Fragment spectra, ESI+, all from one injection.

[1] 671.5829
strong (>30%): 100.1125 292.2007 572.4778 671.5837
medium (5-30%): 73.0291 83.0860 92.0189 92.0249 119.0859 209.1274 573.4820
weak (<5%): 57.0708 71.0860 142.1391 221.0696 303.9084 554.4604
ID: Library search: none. No confident formula. Fragments with one fitting formula: 119.0859 C9H11+, 100.1125 C6H14N+, 92.0249 C4H2N3+, 83.0860 C6H11+, 73.0291 C3H5O2+. Retention time: 9.8 min.

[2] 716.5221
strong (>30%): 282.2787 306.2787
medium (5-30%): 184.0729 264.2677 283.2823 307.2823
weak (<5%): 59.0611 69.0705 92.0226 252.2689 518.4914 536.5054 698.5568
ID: Tentative composition C39H75NO8P+. Retention time: 10.1 min.

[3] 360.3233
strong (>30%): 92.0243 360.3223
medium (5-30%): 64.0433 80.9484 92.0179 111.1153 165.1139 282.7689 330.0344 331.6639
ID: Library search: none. No confident formula. Fragments with one fitting formula: 92.0243 C4H2N3+. Retention time: 10.1 min.

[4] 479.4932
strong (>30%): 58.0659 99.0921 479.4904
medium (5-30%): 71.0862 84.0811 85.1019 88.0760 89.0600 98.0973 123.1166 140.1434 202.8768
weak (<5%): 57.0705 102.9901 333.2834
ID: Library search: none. No confident formula. Fragments with one fitting formula: 140.1434 C9H18N+, 123.1166 C9H15+, 99.0921 C5H11N2+, 89.0600 C4H9O2+, 88.0760 C4H10NO+, 85.1019 C6H13+, 84.0811 C5H10N+, 71.0862 C5H11+. Retention time: 10.5 min.

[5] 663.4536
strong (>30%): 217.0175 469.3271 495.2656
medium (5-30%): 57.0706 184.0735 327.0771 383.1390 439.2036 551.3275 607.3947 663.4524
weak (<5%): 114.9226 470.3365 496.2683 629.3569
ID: Tentative composition C42H64O4P+. This spectrum alone may not be enough to confirm it. Retention time: 10.6 min.

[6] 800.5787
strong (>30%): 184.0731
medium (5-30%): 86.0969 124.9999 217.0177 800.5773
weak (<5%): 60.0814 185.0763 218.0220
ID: Tentative composition C44H83NO9P+. Retention time: 11.6 min.
Peak assignments: m/z 86.0969 C5H12N+; m/z 124.9999 C2H6O4P+; m/z 184.0731 C5H15NO4P+; m/z 800.5773 C44H83NO9P+ (precursor)

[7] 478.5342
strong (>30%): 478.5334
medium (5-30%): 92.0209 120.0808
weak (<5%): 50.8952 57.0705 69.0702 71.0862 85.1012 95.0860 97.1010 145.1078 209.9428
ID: Tentative composition C33H68N+. This scan alone may not settle the call. Retention time: 12.0 min.

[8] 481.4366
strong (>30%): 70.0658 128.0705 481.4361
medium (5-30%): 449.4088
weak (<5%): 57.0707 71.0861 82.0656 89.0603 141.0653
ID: Tentative composition C29H57N2O3+. This ion alone may not settle the call. Retention time: 12.7 min.
Peak assignments: m/z 70.0658 C4H8N+; m/z 128.0705 C6H10NO2+; m/z 481.4361 C29H57N2O3+ (precursor)

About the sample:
Species: Homo sapiens
MS platform: Q-Exactive MS
Study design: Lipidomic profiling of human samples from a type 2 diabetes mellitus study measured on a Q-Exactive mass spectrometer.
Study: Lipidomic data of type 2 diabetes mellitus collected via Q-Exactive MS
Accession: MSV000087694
